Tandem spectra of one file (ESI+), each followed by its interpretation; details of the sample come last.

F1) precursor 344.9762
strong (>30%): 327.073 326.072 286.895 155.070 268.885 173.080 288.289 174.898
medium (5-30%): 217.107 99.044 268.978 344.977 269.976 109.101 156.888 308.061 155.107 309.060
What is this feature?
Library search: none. No formula scored well. Fragments with one fitting formula: 109.101 C8H13+, 99.044 C5H7O2+. Eluted at 6.7 min.

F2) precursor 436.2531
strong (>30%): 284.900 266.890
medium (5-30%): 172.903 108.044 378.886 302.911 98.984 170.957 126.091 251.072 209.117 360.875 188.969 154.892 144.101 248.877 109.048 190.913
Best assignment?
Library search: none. No formula scored well. Fragments with one fitting formula: 126.091 C7H12NO+, 108.044 C6H6NO+. Eluted at 7.5 min.

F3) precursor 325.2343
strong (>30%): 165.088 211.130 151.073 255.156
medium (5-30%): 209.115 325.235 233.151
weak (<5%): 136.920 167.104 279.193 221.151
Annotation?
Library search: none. Tentative formulas, best first: C17H34NaO4+ 0.10. Eluted at 7.0 min.

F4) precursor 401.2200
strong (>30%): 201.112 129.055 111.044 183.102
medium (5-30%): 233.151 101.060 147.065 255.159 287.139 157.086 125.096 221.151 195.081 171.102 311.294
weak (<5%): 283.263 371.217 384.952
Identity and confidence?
The ion at 201.112 would be the monomer if this is a proton-bound dimer. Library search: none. No formula scored well. Fragments with one fitting formula: 171.102 C9H15O3+, 157.086 C8H13O3+, 147.065 C6H11O4+, 129.055 C6H9O3+, 125.096 C8H13O+, 111.044 C6H7O2+, 101.060 C5H9O2+. Eluted at 7.1 min.

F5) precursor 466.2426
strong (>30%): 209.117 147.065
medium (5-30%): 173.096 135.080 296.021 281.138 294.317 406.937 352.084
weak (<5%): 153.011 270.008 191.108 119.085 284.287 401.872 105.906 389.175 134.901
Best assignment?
Ion formula probably C24H36NO8+. Eluted at 7.2 min.
Peaks:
  m/z 281.138 C15H21O5+
  m/z 209.117 C12H17O3+
  m/z 173.096 C12H13O+
  m/z 147.065 C6H11O4+
  m/z 135.080 C9H11O+

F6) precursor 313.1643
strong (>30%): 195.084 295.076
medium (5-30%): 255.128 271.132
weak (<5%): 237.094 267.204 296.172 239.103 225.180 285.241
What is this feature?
Ion formula probably C16H25O6+. A better scan would help confirm this. Some main peaks are unassigned, so the spectrum may be mixed. Eluted at 6.5 min.

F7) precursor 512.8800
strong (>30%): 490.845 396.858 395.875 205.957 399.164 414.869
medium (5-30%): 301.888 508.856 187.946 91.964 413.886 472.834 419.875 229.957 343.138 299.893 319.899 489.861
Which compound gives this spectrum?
Likely inorganic or metal-containing ion. Eluted at 6.6 min.

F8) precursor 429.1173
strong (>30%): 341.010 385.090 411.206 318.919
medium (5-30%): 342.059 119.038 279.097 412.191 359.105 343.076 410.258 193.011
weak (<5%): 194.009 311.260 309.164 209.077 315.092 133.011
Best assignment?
Ion formula probably C22H21O9+. A better scan would help confirm this. Some main peaks are unassigned, so the spectrum may be mixed. Eluted at 7.4 min.

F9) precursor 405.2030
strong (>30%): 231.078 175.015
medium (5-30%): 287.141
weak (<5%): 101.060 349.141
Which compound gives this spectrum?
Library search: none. Tentative formulas, best first: C19H34O7P+ 0.54; C24H30NaO4+ 0.14. Top candidate: [M+H]+ of C19H33O7P. Under C19H34O7P+: main product ions: 287.141 C14H24O4P+, 231.078 C10H16O4P+, 175.015 C6H8O4P+, 101.060 C5H9O2+. Eluted at 6.8 min.

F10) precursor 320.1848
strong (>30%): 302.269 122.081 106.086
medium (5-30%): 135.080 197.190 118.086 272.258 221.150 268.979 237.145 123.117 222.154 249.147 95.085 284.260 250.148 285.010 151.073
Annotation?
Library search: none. No formula scored well. Fragments with one fitting formula: 135.080 C9H11O+, 123.117 C9H15+, 122.081 C4H12NO3+, 118.086 C5H12NO2+, 106.086 C4H12NO2+, 95.085 C7H11+. Eluted at 7.6 min.

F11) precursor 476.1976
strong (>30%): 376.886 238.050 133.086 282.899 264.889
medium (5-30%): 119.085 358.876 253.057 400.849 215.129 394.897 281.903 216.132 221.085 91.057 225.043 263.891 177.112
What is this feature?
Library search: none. No formula scored well. Fragments with one fitting formula: 133.086 C6H13O3+, 119.085 C9H11+. Commonly read as 133.086 (polyethylene glycol unit), though other structures fit. Eluted at 6.9 min.

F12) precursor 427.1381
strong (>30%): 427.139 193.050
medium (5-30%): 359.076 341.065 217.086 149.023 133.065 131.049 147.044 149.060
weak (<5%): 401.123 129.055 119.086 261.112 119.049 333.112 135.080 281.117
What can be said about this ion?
Ion formula probably C23H23O8+. Eluted at 7.5 min.
Peaks:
  m/z 427.139 precursor
  m/z 401.123 C21H21O8+
  m/z 359.076 C18H15O8+
  m/z 341.065 C18H13O7+
  m/z 333.112 C21H17O4+
  m/z 281.117 C18H17O3+
  m/z 261.112 C15H17O4+
  m/z 217.086 C13H13O3+
  m/z 193.050 C10H9O4+
  m/z 149.060 C9H9O2+
  m/z 149.023 C8H5O3+
  m/z 147.044 C9H7O2+
  m/z 135.080 C9H11O+
  m/z 133.065 C9H9O+
  m/z 131.049 C9H7O+
  m/z 129.055 C6H9O3+
  m/z 119.086 C9H11+
  m/z 119.049 C8H7O+

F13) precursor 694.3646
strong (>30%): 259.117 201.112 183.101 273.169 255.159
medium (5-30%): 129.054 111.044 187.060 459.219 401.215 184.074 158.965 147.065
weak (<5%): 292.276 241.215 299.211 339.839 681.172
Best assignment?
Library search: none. No formula scored well. Fragments with one fitting formula: 129.054 C6H9O3+, 111.044 C6H7O2+. Eluted at 7.4 min.

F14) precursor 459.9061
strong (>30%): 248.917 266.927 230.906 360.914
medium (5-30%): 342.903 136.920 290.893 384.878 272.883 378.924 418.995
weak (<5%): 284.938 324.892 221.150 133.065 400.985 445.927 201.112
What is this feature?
Likely inorganic or metal-containing ion. Eluted at 6.5 min.

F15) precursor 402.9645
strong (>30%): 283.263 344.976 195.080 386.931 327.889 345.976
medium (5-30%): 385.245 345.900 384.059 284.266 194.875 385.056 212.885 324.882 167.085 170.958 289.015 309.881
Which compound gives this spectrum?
Likely inorganic or metal-containing ion. A better scan would help confirm this. Eluted at 6.5 min.

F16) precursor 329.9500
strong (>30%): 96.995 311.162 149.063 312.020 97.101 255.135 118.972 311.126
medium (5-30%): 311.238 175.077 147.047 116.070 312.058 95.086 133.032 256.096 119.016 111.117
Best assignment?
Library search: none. No formula scored well. Fragments with one fitting formula: 116.070 C5H10NO2+, 111.117 C8H15+, 97.101 C7H13+, 95.086 C7H11+. Eluted at 6.9 min.

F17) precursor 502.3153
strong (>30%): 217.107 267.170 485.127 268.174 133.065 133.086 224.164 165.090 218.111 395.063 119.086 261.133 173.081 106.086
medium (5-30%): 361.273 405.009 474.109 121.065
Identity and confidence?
Ion formula probably C29H44NO6+. Eluted at 7.5 min.

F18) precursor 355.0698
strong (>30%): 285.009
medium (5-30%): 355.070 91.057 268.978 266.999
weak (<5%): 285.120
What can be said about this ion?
Likely siloxane background ion. Eluted at 7.9 min.

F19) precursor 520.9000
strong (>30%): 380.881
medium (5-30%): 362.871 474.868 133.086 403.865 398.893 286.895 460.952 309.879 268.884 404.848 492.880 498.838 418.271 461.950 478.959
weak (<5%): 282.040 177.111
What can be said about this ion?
Likely inorganic or metal-containing ion. Eluted at 6.6 min.

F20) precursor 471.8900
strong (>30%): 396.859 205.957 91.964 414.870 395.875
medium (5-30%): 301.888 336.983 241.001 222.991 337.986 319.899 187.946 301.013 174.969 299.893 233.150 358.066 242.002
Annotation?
Likely inorganic or metal-containing ion. Eluted at 6.6 min.

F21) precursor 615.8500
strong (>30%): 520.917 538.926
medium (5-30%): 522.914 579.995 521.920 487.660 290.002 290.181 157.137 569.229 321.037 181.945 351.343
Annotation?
Likely inorganic or metal-containing ion. Eluted at 6.4 min.

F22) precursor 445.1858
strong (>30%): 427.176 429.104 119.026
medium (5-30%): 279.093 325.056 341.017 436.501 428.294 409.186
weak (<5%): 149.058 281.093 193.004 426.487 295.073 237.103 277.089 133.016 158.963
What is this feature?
Composition C24H29O8+; not identified further. A better scan would help confirm this. Some main peaks are unassigned, so the spectrum may be mixed. Eluted at 7.7 min.

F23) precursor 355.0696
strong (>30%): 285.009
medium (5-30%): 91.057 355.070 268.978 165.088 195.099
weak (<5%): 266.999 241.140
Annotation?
Likely siloxane background ion. Eluted at 6.7 min.

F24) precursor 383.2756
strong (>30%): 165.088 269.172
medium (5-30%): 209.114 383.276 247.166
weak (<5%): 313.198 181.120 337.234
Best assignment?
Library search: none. Tentative formulas, best first: C20H40NaO5+ 0.10. Eluted at 8.0 min.

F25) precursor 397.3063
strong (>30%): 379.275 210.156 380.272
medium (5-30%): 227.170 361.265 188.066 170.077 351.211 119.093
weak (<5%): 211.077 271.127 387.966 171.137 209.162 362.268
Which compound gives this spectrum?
Composition C22H41N2O4+; not identified further. A better scan would help confirm this. Some main peaks are unassigned, so the spectrum may be mixed. Eluted at 7.8 min.

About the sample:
Species: Homo sapiens
Acquired on: LTQ Orbitrap Velos
Preparation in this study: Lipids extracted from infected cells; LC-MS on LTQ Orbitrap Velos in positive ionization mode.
Material: cells
Treatment: icSARS-CoV infection
Strain: 2B4
Time: 48 h post-infection
Method: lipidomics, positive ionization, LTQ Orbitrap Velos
Dose: MOI 5
Study: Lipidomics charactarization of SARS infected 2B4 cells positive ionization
Tags: proteomics
